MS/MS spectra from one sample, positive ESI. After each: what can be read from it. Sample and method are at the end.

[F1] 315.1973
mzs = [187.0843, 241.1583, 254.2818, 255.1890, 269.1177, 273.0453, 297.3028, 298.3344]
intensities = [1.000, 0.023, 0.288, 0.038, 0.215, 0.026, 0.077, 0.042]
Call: Best ion formula, uncertain: C20H27O3+. A better scan would help confirm this. Some main peaks are unassigned, so the spectrum may be mixed. RT = 229 s

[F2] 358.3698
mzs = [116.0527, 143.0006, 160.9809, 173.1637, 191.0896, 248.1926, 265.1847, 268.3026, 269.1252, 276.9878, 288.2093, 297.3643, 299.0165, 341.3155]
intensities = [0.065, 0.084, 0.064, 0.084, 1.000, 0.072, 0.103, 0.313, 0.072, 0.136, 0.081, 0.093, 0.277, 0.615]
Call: Best ion formula, uncertain: C22H48NO2+. Some main peaks are unassigned, so the spectrum may be mixed. RT = 245 s

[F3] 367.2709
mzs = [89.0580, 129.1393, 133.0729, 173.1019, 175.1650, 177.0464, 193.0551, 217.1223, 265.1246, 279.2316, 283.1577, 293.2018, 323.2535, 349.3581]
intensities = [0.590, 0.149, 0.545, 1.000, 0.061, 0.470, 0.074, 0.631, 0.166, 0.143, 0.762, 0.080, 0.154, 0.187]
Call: Ion formula C18H39O7+; adduct and structure open. A better scan would help confirm this. Some main peaks are unassigned, so the spectrum may be mixed. RT = 218 s

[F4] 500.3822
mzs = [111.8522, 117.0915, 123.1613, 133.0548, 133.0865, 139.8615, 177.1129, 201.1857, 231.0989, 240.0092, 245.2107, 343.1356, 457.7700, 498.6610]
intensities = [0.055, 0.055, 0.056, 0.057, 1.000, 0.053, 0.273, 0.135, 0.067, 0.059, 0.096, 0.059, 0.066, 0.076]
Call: Likely formula C24H50O9 ([M+NH4]+, ion C24H54NO9+). Class: Organooxygen compounds. A better scan would help confirm this. (p = 0.92). RT = 270 s.
Candidates for C24H50O9 [M+NH4]+, with the chance of each: CCCCCCCCOCCOCCOCCOCCOCCOCCOCCOCCO 0.42; CCCCC(CC)COCCOCCOCCOCCOCCOCCOCCOCCO 0.08; something else 0.50
Assigned peaks: 201.1857 C12H25O2+; 177.1129 C8H17O4+; 133.0865 C6H13O3+; 117.0915 C6H13O2+

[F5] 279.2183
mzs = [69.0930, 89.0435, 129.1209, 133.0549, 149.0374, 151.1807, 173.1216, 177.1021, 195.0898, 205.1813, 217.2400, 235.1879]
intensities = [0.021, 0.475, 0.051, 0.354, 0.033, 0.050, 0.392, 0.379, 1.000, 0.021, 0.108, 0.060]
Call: Ion formula C14H31O5+; adduct and structure open. A better scan would help confirm this. Some main peaks are unassigned, so the spectrum may be mixed. RT = 223 s

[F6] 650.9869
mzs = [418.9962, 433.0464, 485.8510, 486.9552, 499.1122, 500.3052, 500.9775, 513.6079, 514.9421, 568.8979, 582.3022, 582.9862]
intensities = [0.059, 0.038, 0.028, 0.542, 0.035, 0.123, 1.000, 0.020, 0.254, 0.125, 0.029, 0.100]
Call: Likely inorganic or metal-containing ion. (p = 0.65). RT = 167 s

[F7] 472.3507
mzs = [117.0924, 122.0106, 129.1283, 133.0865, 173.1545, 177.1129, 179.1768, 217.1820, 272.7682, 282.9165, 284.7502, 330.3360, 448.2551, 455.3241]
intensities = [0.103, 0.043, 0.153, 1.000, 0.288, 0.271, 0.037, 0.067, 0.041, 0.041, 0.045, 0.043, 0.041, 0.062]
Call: [M+NH4]+ of C22H46O9; best candidate, uncertain: CCCCCCOCCOCCOCCOCCOCCOCCOCCOCCO. Class: Organooxygen compounds. (p = 0.64). RT = 209 s.
Candidates for C22H46O9 [M+NH4]+, with the chance of each: CCCCCCOCCOCCOCCOCCOCCOCCOCCOCCO 0.64; CCC(C)CCOCCOCCOCCOCCOCCOCCOCCOCCO 0.08; something else 0.28
Assigned peaks: 455.3241 C22H47O9+ (NH3 lost); 177.1129 C8H17O4+; 173.1545 C10H21O2+; 133.0865 C6H13O3+; 129.1283 C8H17O+; 117.0924 C6H13O2+

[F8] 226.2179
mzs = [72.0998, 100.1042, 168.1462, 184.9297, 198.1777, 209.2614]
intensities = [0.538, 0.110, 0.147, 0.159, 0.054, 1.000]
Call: Best ion formula, uncertain: C14H28NO+. A better scan would help confirm this. Some main peaks are unassigned, so the spectrum may be mixed. RT = 224 s

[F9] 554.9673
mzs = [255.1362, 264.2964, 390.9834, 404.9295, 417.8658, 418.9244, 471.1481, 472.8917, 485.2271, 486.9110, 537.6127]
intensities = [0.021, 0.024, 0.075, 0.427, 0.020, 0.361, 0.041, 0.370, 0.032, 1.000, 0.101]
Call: Likely inorganic or metal-containing ion. (p = 0.65). RT = 168 s

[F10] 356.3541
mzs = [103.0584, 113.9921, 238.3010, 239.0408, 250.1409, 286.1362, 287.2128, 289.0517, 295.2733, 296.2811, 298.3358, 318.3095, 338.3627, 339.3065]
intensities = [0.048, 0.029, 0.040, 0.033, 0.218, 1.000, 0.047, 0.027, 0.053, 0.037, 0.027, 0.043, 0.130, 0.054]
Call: Best ion formula, uncertain: C22H46NO2+. Some main peaks are unassigned, so the spectrum may be mixed. RT = 197 s

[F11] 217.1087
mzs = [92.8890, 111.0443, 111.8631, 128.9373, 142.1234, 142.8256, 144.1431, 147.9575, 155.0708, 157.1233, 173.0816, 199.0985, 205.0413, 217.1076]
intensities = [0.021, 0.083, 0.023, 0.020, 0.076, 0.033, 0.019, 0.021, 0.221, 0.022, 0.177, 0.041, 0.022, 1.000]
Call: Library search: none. No formula scored well. Losses from the precursor: H2O to 199.0985. Small ions: 173.0816 C8H13O4+, 157.1233 C9H17O2+, 155.0708 C8H11O3+, 111.0443 C6H7O2+. RT = 189 s

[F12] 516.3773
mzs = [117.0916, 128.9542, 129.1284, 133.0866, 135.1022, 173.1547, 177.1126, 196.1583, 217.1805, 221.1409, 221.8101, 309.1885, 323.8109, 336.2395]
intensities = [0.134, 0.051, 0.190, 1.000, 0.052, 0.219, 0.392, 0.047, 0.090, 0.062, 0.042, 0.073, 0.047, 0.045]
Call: [M+NH4]+ of C24H50O10; best candidate, uncertain: CCCCCCOCCOCCOCCOCCOCCOCCOCCOCCOCCO. Class: Organooxygen compounds. (p = 0.61). RT = 208 s.
Candidates for C24H50O10 [M+NH4]+, with the chance of each: CCCCCCOCCOCCOCCOCCOCCOCCOCCOCCOCCO 0.61; CCC(C)CCOCCOCCOCCOCCOCCOCCOCCOCCOCCO (in silico) 0.03; something else 0.36
Assigned peaks: 217.1805 C12H25O3+; 177.1126 C8H17O4+; 173.1547 C10H21O2+; 135.1022 C6H15O3+; 133.0866 C6H13O3+; 129.1284 C8H17O+; 117.0916 C6H13O2+

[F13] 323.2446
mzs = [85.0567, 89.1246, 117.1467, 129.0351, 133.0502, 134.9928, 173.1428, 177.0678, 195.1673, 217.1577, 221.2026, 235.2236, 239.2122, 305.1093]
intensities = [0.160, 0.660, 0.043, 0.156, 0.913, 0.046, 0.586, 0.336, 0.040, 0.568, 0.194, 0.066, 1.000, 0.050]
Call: Ion formula C16H35O6+; adduct and structure open. A better scan would help confirm this. Some main peaks are unassigned, so the spectrum may be mixed. RT = 220 s

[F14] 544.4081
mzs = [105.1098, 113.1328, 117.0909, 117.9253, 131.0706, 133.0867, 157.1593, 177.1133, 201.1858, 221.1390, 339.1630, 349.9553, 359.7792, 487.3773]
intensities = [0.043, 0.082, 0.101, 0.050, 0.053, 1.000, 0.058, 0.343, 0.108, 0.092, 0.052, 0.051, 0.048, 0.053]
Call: [M+NH4]+ of C26H54O10; best candidate, uncertain: CCCCCCCCOCCOCCOCCOCCOCCOCCOCCOCCOCCO. Class: Organooxygen compounds. (p = 0.54). RT = 268 s.
Candidates for C26H54O10 [M+NH4]+, with the chance of each: CCCCCCCCOCCOCCOCCOCCOCCOCCOCCOCCOCCO 0.54; CCCCC(CC)COCCOCCOCCOCCOCCOCCOCCOCCOCCO 0.06; something else 0.40
Assigned peaks: 221.1390 C10H21O5+; 201.1858 C12H25O2+; 177.1133 C8H17O4+; 157.1593 C10H21O+; 133.0867 C6H13O3+; 131.0706 C6H11O3+; 117.0909 C6H13O2+; 113.1328 C8H17+

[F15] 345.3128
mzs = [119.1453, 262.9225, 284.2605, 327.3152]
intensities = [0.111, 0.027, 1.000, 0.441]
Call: Best ion formula, uncertain: C19H41N2O3+. (p = 0.51). RT = 254 s.
Assigned peaks: 284.2605 C17H34NO2+ (C2H7NO lost)

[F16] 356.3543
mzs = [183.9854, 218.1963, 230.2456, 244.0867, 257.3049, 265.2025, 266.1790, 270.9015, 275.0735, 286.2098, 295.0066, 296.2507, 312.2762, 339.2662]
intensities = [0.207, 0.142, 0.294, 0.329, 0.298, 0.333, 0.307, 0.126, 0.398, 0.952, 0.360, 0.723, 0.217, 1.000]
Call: Best ion formula, uncertain: C22H46NO2+. Some main peaks are unassigned, so the spectrum may be mixed. RT = 176 s

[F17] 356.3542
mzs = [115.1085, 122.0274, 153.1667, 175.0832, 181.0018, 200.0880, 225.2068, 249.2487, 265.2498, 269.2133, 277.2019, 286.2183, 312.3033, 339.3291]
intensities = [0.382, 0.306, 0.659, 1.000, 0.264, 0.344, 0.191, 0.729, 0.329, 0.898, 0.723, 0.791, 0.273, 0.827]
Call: Best ion formula, uncertain: C22H46NO2+. Some main peaks are unassigned, so the spectrum may be mixed. RT = 221 s

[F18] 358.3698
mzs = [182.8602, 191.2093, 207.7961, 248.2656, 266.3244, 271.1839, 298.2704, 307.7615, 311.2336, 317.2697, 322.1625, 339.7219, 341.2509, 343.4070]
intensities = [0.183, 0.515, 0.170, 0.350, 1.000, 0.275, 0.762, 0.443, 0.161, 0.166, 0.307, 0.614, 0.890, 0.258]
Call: Best ion formula, uncertain: C22H48NO2+. A better scan would help confirm this. Some main peaks are unassigned, so the spectrum may be mixed. RT = 205 s

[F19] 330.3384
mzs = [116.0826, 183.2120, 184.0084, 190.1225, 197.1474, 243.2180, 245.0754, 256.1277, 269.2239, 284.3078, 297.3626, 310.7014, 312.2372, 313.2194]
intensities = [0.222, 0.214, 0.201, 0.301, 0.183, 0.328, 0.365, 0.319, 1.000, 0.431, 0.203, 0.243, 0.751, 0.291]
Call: Best ion formula, uncertain: C20H44NO2+. Some main peaks are unassigned, so the spectrum may be mixed. RT = 228 s

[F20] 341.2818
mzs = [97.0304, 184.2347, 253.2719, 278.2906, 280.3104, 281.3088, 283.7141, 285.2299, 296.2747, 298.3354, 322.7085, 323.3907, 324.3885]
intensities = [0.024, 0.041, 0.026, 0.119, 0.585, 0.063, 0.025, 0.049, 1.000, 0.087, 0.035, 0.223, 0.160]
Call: Best ion formula, uncertain: C19H37N2O3+. A better scan would help confirm this. Some main peaks are unassigned, so the spectrum may be mixed. RT = 203 s

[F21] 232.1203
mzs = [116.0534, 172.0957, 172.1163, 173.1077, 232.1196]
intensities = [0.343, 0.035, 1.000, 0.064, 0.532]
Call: Best ion formula, uncertain: C11H22NS2+. (p = 0.85). RT = 183 s.
Assigned peaks: 232.1196 C11H22NS2+ (precursor); 172.1163 C9H18NS+ (C2H4S lost); 116.0534 C5H10NS+

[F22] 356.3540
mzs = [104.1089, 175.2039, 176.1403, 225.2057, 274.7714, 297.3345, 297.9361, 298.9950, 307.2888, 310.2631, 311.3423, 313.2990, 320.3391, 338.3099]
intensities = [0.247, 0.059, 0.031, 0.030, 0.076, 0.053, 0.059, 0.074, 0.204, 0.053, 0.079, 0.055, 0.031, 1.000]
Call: Best ion formula, uncertain: C22H46NO2+. Some main peaks are unassigned, so the spectrum may be mixed. RT = 285 s

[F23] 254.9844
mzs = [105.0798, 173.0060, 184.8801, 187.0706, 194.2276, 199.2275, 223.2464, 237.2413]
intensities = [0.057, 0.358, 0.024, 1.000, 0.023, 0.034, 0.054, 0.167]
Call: Reads as salt cluster ion (C5H7O6Na4+). A better scan would help confirm this. (p = 0.95). RT = 172 s

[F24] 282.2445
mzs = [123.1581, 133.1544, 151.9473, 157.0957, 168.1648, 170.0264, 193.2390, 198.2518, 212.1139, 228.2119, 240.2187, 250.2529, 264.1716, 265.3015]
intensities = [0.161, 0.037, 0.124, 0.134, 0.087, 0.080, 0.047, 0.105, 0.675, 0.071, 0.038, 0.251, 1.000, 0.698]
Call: Best ion formula, uncertain: C17H32NO2+. A better scan would help confirm this. Some main peaks are unassigned, so the spectrum may be mixed. RT = 184 s

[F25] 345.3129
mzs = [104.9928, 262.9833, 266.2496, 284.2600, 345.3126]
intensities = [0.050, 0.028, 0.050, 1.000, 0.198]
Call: Best ion formula, uncertain: C19H41N2O3+. (p = 0.54). RT = 221 s.
Candidates for C19H40N2O3 [M+H]+, with the chance of each: C[N+](C)([O-])CCCNC(=O)CCCCCCCCCCCCCO (in silico) 0.13; something else 0.87
Assigned peaks: 345.3126 C19H41N2O3+ (precursor); 284.2600 C17H34NO2+ (C2H7NO lost); 266.2496 C17H32NO+ (C2H9NO2 lost)

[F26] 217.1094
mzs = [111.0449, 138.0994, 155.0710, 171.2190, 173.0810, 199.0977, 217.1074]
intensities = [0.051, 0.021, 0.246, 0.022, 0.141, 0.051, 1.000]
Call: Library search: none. No formula scored well. Small ions: 155.0710 C8H11O3+, 111.0449 C6H7O2+. RT = 259 s

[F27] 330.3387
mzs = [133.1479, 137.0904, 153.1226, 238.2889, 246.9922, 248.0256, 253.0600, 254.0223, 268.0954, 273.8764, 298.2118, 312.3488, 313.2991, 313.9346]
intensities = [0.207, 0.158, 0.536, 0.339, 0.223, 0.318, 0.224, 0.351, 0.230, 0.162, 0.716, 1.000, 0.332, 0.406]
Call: Best ion formula, uncertain: C20H44NO2+. A better scan would help confirm this. Some main peaks are unassigned, so the spectrum may be mixed. RT = 188 s

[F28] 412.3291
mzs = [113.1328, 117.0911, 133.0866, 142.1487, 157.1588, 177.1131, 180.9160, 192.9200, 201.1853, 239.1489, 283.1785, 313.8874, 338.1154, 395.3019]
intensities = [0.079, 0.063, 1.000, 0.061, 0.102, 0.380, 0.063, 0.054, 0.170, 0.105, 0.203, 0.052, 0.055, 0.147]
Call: [M+NH4]+ of C20H42O7; best candidate, uncertain: CCCCCCCCOCCOCCOCCOCCOCCOCCO. Class: Organooxygen compounds. (p = 0.53). RT = 281 s.
Candidates for C20H42O7 [M+NH4]+, with the chance of each: CCCCCCCCOCCOCCOCCOCCOCCOCCO 0.53; something else 0.47
Assigned peaks: 395.3019 C20H43O7+ (NH3 lost); 201.1853 C12H25O2+; 177.1131 C8H17O4+; 157.1588 C10H21O+; 133.0866 C6H13O3+; 117.0911 C6H13O2+; 113.1328 C8H17+

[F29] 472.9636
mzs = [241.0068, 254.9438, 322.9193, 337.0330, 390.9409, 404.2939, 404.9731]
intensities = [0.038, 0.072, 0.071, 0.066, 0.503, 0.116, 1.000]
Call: Likely inorganic or metal-containing ion. (p = 0.65). RT = 168 s

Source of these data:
Sample origin: Homo sapiens
Instrument: LTQ Orbitrap Velos
Sample: time: 48 h; treatment: viral protein orf7b plasmid; strain: HEK293T; material: cells
Study: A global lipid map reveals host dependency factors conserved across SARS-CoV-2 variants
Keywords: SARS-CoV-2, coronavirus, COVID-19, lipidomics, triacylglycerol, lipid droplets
